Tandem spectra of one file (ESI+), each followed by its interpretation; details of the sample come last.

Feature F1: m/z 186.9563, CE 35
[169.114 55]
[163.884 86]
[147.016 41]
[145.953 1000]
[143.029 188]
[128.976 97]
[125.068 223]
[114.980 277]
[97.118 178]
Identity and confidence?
Reads as inorganic or metal-containing ion. This scan alone may not settle the call. tR 1370 s.

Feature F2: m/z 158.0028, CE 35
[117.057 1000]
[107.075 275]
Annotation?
Reads as inorganic or metal-containing ion. This scan alone may not settle the call. tR 1370 s.

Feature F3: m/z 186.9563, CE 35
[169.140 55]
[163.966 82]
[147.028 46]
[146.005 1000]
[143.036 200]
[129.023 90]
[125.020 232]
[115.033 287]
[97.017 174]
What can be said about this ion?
Reads as inorganic or metal-containing ion. This scan alone may not settle the call. tR 1372 s.

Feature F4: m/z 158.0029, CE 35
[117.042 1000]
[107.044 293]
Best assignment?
Reads as inorganic or metal-containing ion. This scan alone may not settle the call. tR 1372 s.

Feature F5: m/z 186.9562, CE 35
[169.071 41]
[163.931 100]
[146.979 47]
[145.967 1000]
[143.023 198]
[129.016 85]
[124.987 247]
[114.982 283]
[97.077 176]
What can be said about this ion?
Reads as inorganic or metal-containing ion. This scan alone may not settle the call. tR 1375 s.

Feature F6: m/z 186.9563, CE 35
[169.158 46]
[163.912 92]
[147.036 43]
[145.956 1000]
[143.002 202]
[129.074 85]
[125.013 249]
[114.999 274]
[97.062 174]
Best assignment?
Reads as inorganic or metal-containing ion. This scan alone may not settle the call. tR 1377 s.

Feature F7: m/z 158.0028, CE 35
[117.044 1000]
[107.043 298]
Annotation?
Reads as inorganic or metal-containing ion. This scan alone may not settle the call. tR 1377 s.

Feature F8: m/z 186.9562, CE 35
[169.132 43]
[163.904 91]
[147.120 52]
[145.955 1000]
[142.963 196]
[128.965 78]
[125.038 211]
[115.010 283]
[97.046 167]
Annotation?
Reads as inorganic or metal-containing ion. This scan alone may not settle the call. tR 1380 s.

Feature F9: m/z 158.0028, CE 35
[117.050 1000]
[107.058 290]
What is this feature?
Reads as inorganic or metal-containing ion. This scan alone may not settle the call. tR 1380 s.

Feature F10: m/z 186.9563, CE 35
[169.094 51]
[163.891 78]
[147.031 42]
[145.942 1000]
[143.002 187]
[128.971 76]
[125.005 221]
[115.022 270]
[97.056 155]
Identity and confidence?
Reads as inorganic or metal-containing ion. This scan alone may not settle the call. tR 1382 s.

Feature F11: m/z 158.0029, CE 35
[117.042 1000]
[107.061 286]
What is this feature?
Reads as inorganic or metal-containing ion. This scan alone may not settle the call. tR 1382 s.

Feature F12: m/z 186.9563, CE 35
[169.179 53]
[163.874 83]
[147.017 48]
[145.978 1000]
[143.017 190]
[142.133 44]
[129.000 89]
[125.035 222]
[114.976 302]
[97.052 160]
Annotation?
Reads as inorganic or metal-containing ion. This scan alone may not settle the call. tR 1385 s.

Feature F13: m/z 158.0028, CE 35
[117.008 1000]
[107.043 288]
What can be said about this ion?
Reads as inorganic or metal-containing ion. This scan alone may not settle the call. tR 1385 s.

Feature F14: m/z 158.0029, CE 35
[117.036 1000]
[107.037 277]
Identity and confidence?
Reads as inorganic or metal-containing ion. This scan alone may not settle the call. tR 1387 s.

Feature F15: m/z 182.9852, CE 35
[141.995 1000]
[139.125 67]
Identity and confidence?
Reads as inorganic or metal-containing ion. This scan alone may not settle the call. tR 1393 s.

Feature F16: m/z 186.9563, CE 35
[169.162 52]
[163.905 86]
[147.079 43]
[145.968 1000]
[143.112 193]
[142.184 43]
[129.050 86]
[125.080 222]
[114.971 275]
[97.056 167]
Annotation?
Reads as inorganic or metal-containing ion. This scan alone may not settle the call. tR 1395 s.

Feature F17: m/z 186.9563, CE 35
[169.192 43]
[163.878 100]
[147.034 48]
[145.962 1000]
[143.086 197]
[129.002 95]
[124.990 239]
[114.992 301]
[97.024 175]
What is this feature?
Reads as inorganic or metal-containing ion. This scan alone may not settle the call. tR 1397 s.

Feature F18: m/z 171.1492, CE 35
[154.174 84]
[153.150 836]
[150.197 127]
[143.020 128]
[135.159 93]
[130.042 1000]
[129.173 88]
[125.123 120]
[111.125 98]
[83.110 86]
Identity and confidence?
Ion formula probably C9H19N2O+. This scan alone may not settle the call. Much of the strong signal is not assigned to this ion. tR 1398 s.

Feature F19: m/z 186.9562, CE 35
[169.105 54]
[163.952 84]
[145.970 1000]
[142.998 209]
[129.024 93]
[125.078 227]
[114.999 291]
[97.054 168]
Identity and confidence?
Reads as inorganic or metal-containing ion. This scan alone may not settle the call. tR 1400 s.

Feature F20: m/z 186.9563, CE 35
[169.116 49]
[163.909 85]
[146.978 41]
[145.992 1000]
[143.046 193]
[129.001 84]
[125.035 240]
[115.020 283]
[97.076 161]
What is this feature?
Reads as inorganic or metal-containing ion. This scan alone may not settle the call. tR 1402 s.

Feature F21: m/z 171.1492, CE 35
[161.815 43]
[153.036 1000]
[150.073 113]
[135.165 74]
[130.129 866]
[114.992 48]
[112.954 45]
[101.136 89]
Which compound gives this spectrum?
Ion formula probably C9H19N2O+. This scan alone may not settle the call. Much of the strong signal is not assigned to this ion. tR 1404 s.

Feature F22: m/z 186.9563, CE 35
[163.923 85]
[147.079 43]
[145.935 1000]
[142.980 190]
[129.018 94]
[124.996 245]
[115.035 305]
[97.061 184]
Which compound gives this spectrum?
Reads as inorganic or metal-containing ion. tR 1405 s.

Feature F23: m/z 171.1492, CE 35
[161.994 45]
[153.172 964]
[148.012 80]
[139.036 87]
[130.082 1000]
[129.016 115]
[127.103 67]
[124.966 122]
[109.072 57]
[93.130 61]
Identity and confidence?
Ion formula probably C9H19N2O+. This scan alone may not settle the call. Much of the strong signal is not assigned to this ion. tR 1406 s.

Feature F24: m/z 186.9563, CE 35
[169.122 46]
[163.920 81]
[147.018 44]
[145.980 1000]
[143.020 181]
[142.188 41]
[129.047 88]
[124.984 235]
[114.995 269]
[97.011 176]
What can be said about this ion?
Reads as inorganic or metal-containing ion. This scan alone may not settle the call. tR 1407 s.

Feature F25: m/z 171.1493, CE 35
[153.163 54]
[130.101 44]
[89.107 1000] C4H13N2+
Identity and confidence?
Ion formula probably C9H19N2O+. tR 1409 s.

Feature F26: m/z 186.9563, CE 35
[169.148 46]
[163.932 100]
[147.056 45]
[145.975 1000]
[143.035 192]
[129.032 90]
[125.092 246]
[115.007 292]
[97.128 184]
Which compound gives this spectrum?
Reads as inorganic or metal-containing ion. This scan alone may not settle the call. tR 1410 s.

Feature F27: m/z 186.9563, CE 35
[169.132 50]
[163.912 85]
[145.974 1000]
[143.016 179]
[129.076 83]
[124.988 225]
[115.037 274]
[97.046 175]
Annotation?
Reads as inorganic or metal-containing ion. This scan alone may not settle the call. tR 1412 s.

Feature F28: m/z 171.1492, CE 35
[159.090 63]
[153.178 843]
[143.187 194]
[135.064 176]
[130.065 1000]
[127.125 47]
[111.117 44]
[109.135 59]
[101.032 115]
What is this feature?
Ion formula probably C9H19N2O+. This scan alone may not settle the call. Much of the strong signal is not assigned to this ion. tR 1414 s.

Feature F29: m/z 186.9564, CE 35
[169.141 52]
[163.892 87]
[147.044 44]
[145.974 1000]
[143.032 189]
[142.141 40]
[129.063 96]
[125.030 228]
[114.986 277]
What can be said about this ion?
Reads as inorganic or metal-containing ion. This scan alone may not settle the call. tR 1415 s.

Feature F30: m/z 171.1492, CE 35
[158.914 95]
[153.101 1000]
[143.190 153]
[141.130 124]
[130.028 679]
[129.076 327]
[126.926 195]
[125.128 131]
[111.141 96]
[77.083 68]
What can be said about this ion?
Ion formula probably C9H19N2O+. This scan alone may not settle the call. Much of the strong signal is not assigned to this ion. tR 1416 s.

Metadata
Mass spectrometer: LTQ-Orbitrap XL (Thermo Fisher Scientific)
Run details: blank injection
Title: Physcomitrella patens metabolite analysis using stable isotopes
